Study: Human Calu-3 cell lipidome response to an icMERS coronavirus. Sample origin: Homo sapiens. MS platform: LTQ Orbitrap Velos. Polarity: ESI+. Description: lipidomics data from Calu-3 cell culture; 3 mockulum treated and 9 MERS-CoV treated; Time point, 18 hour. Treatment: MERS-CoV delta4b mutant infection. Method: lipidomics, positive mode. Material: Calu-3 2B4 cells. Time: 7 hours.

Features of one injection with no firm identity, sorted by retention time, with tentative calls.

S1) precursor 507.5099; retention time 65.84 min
95.085:14[C7H11+] 97.101:11[C7H13+] 109.101:11[C8H13+] 111.116:7[C8H15+] 123.116:7[C9H15+] 125.096:3[C8H13O+] 135.117:4[C10H15+] 137.132:4[C10H17+] 139.112:4[C9H15O+] 149.132:4[C11H17+] 153.127:4[C10H17O+] 163.148:3[C12H19+] 167.143:3[C11H19O+] 181.158:3[C12H21O+] 433.439:3[C30H57O+] 453.466:49[C30H61O2+] 454.469:13 507.513:100[precursor]
Which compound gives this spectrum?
Ion formula probably C34H67O2+. Estimated probability 0.52.

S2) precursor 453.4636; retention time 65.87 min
93.069:28[C7H9+] 95.085:62[C7H11+] 97.064:31[C6H9O+] 97.101:72[C7H13+] 103.075:100[C5H11O2+] 107.085:37[C8H11+] 109.101:46[C8H13+] 111.080:27[C7H11O+] 111.116:26[C8H15+] 117.091:42[C6H13O2+] 121.101:55[C9H13+] 125.096:41[C8H13O+] 135.116:67[C10H15+] 139.111:47[C9H15O+] 149.132:55[C11H17+] 153.127:35[C10H17O+] 163.148:37[C12H19+] 177.163:24[C13H21+]
What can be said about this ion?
Ion formula probably C30H61O2+. Likely class: Fatty Acyls. Estimated probability 0.81.

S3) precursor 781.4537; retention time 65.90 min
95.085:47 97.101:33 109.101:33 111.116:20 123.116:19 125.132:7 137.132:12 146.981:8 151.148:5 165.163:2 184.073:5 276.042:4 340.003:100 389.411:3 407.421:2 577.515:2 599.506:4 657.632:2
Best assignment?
By mass alone: 151.148 C11H19+, 137.132 C10H17+, 125.132 C9H17+, 123.116 C9H15+, 111.116 C8H15+, 109.101 C8H13+, 97.101 C7H13+, 95.085 C7H11+.

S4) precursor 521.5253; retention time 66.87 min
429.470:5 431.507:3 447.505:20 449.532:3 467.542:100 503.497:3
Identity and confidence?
Likely inorganic or metal-containing ion. A better scan would help confirm this. Estimated probability 0.78.

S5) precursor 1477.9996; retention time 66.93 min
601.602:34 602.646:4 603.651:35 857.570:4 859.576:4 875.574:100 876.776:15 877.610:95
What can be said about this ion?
Ion formula probably C81H148NaO17P2+. A better scan would help confirm this. Some main peaks are unassigned, so the spectrum may be mixed.

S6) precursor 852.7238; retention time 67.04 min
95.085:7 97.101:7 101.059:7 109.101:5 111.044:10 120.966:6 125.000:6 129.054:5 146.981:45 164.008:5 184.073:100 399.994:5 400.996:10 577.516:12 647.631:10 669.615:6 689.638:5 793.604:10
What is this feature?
By mass alone: 111.044 C6H7O2+, 109.101 C8H13+, 101.059 C5H9O2+, 97.101 C7H13+, 95.085 C7H11+.

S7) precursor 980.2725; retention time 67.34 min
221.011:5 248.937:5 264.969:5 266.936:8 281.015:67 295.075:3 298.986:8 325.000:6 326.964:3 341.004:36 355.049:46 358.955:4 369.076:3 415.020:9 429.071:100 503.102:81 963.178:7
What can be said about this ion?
Likely siloxane background ion. A better scan would help confirm this. Estimated probability 0.93.

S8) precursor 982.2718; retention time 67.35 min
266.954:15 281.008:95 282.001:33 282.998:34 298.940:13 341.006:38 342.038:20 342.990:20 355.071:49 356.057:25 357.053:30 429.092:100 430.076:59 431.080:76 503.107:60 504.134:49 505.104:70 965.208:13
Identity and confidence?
Likely siloxane background ion. A better scan would help confirm this. Estimated probability 0.93.
